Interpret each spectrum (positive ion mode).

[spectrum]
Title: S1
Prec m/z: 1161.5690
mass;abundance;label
457.3653;4065;C30H49O3+
440.3563;1306;
439.3575;3794;
422.3476;1238;
421.3454;3169;C30H45O+
293.1455;971;
248.0807;1396;
247.0804;6001;C10H15O7+
229.0696;1039;C10H13O6+
187.0594;5083;C8H11O5+
169.0482;10000;C8H9O4+
141.0168;1715;C6H5O4+
127.0385;2573;C6H7O3+
109.0263;2612;
Assignment: C56H89O25+; most likely C56H88O25 as [M+H]+. No structure assigned. Estimated probability 0.83. It comes off at 4.6 min.

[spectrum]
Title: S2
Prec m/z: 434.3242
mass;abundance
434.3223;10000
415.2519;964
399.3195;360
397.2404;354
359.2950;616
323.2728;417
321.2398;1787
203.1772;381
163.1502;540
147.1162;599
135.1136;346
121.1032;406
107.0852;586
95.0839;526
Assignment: Composition C24H45NNaO4+; not identified further. Another ion of the same compound would help confirm this. It comes off at 7.0 min.

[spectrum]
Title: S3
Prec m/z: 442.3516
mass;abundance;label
442.3472;10000;C25H48NO5+ precursor
439.2797;708;
245.2297;880;
203.1794;1087;C15H23+
189.1634;1237;C14H21+
175.1481;737;C13H19+
147.1168;1724;C11H15+
145.0494;2139;C6H9O4+
144.1031;2061;
131.0845;823;C10H11+
121.0998;873;C9H13+
109.1001;1144;C8H13+
85.0277;8081;C4H5O2+
79.0533;701;C6H7+
Assignment: Ion formula probably C25H48NO5+. Estimated probability 0.73. It comes off at 6.4 min.

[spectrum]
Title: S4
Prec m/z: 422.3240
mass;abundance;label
422.3234;10000;C23H45NNaO4+ precursor
404.3102;266;C23H43NNaO3+ loss of H2O
403.3361;328;
402.3352;679;
323.2567;1243;C20H35O3+ loss of C3H10NNaO
304.2633;383;C20H34NO+
282.2740;227;
189.1601;359;
140.0673;471;C5H11NNaO2+
138.0896;307;C8H12NO+
121.0634;1555;C8H9O+
91.0560;230;
Assignment: Ion formula probably C23H45NNaO4+. A better scan would help confirm this. Estimated probability 0.69. It comes off at 7.2 min.

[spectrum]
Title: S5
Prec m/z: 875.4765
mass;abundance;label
875.4767;10000;C45H72NaO15+ precursor
873.4675;101;
872.9703;212;
872.4697;140;
487.2706;63;C21H43O12+
446.7249;146;
446.2223;197;
439.3570;76;C30H47O2+
414.2699;58;C24H39NaO4+•
247.0813;178;C10H15O7+
187.0604;194;
169.0470;66;C6H10NaO4+
127.0373;94;C6H7O3+
109.0272;131;C6H5O2+
Assignment: C45H72NaO15+; most likely C45H72O15 as [M+Na]+. No structure assigned. Another ion of the same compound would help confirm this. Estimated probability 0.87. It comes off at 5.9 min.

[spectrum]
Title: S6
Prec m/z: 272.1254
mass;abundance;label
243.0637;10000;
215.0675;7732;C11H12NaO3+ loss of C3H7N
207.1391;2024;
197.0612;3397;
159.0804;2385;C11H11O+
159.0433;2145;C10H7O2+
153.0181;8940;
147.1151;1999;C11H15+
141.0694;2265;C11H9+
119.0468;1975;C6H8NaO+
105.0690;3519;C8H9+
100.0753;2989;C5H10NO+
95.0863;3084;
85.0275;3254;C4H5O2+
Assignment: C14H19NNaO3+; most likely C14H19NO3 as [M+Na]+. No structure assigned. Another ion of the same compound would help confirm this. Estimated probability 0.78. It comes off at 4.7 min.

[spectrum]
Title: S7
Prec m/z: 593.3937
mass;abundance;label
558.3699;2048;
557.3731;3445;C36H49N2O3+ loss of 2 H2O
339.2690;2708;
322.2599;933;
321.2550;2263;C24H33+
301.1530;1490;C17H21N2O3+
293.2101;859;C18H29O3+
220.1151;1316;
219.1125;7227;C12H15N2O2+
203.0876;1350;
202.0859;10000;C12H12NO2+
201.1595;792;C10H21N2O2+
160.0748;2056;C10H10NO+
159.0900;2432;C10H11N2+ tryptophan immonium
Assignment: [M+H]+ of C36H52N2O5, probably COC(=O)C(Cc1c[nH]c2ccccc12)NC(=O)CCC(C)C1CCC2C3CCC4CC(O)CCC4(C)C3CC(O)C12C. Estimated probability 0.70. It comes off at 6.8 min.
Possible structures for C36H52N2O5 [M+H]+ (probability): COC(=O)C(Cc1c[nH]c2ccccc12)NC(=O)CCC(C)C1CCC2C3CCC4CC(O)CCC4(C)C3CC(O)C12C 70% | COC(=O)C(Cc1c[nH]c2ccccc12)NC(=O)CCC(C)C1CCC2C3C(O)CC4CC(O)CCC4(C)C3CCC12C 13% | something else 17%

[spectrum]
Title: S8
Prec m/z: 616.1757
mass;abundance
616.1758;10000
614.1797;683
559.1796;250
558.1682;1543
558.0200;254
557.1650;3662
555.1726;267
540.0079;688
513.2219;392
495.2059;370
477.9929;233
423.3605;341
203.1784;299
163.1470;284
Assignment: Fragments with one fitting formula: 163.1470 C12H19+. No formula scored well. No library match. It comes off at 5.8 min.

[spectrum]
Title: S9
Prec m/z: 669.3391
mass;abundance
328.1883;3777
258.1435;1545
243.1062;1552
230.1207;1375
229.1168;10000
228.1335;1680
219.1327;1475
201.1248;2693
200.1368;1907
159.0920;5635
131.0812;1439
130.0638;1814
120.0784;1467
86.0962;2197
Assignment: Fragments with one fitting formula: 130.0638 C9H8N+, 86.0962 C5H12N+. No formula scored well. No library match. It comes off at 3.9 min.

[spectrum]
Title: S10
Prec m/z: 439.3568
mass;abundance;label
437.1906;10000;
215.1788;4434;C16H23+
201.1637;4966;C15H21+
189.1622;4485;C14H21+
173.1315;3323;C13H17+
161.1324;5381;C12H17+
159.1156;5430;C12H15+
149.1292;3967;
147.1158;3586;C11H15+
145.1002;6006;C11H13+
135.1165;3105;C10H15+
133.1010;4512;C10H13+
109.1004;3508;C8H13+
95.0841;3953;C7H11+
Assignment: Composition C30H47O2+; not identified further. Estimated probability 1.00. It comes off at 5.9 min.

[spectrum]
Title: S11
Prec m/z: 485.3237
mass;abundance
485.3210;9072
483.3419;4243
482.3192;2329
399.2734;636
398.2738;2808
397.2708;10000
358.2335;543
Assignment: C28H46NaO5+; most likely C28H46O5 as [M+Na]+. No structure assigned. A better scan would help confirm this. Estimated probability 0.84. It comes off at 7.6 min.
Possible structures for C28H46O5 [M+Na]+ (probability): CCCC(=O)OC1CCC2(C)C(C1)CC(O)C1C2CCC2(C)C(C(C)CCC(=O)O)CCC12 (in silico) 5% | CC(CCC(=O)OCC=CCO)C1CCC2C3CCC4CC(O)CCC4(C)C3CC(O)C12C 3% | CCCC(=O)OC1CCC2(C)C(CCC3C2CC(O)C2(C)C(C(C)CCC(=O)O)CCC32)C1 (in silico) 3% | something else 89%

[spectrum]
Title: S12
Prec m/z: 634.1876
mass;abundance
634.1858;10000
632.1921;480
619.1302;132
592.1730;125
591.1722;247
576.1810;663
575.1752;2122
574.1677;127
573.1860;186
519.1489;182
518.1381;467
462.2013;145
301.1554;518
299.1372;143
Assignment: Formula candidates: C31H33NNaO12+, score 0.09. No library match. It comes off at 4.9 min.

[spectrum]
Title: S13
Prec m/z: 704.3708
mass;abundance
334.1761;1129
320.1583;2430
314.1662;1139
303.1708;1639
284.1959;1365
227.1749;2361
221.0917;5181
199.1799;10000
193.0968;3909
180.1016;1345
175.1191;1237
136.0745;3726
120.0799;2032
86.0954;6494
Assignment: Fragments with one fitting formula: 120.0799 C8H10N+, 86.0954 C5H12N+. No formula scored well. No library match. It comes off at 4.3 min.

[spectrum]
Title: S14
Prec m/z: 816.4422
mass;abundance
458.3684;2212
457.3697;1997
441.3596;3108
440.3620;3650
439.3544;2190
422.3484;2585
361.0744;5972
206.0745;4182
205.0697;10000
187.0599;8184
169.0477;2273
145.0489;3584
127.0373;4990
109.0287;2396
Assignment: Fragments with one fitting formula: 109.0287 C6H5O2+. No formula scored well. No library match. It comes off at 5.5 min.

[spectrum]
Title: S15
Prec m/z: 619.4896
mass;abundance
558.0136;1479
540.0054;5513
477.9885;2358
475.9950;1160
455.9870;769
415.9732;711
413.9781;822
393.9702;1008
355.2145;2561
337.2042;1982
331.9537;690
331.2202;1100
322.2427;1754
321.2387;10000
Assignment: Composition C36H68NaO6+; not identified further. It comes off at 6.9 min.

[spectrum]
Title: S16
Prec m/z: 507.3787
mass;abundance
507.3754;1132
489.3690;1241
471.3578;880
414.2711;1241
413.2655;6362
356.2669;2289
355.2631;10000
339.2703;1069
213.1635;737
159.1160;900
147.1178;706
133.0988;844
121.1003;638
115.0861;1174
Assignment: Ion formula probably C29H51N2O5+. Much of the strong signal is not assigned to this ion. It comes off at 4.8 min.

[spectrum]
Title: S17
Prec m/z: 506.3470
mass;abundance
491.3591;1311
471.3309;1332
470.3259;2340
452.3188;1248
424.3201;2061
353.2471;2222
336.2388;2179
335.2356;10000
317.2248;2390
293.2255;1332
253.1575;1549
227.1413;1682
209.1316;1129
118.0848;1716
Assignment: Ion formula probably C29H48NO6+. It comes off at 5.1 min.

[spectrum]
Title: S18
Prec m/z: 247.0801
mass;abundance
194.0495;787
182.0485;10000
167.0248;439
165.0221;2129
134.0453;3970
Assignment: Ion formula probably C10H15O7+. Possibly formed in the source. Much of the strong signal is not assigned to this ion. It comes off at 4.6 min.

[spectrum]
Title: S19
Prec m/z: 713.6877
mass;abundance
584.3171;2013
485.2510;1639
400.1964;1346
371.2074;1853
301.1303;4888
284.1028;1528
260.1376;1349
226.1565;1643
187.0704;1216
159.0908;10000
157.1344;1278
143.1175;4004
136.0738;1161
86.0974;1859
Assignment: Fragments with one fitting formula: 159.0908 C10H11N2+, 143.1175 C7H15N2O+. Formula candidates: C47H89N2O2+, score 0.17. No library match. It comes off at 4.2 min.

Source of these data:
Source: Acinonyx jubatus
Instrument: maXis
Health: healthy
Method: C18 positive ESI maXis
Time: DAY 46
Material: feces
Dataset: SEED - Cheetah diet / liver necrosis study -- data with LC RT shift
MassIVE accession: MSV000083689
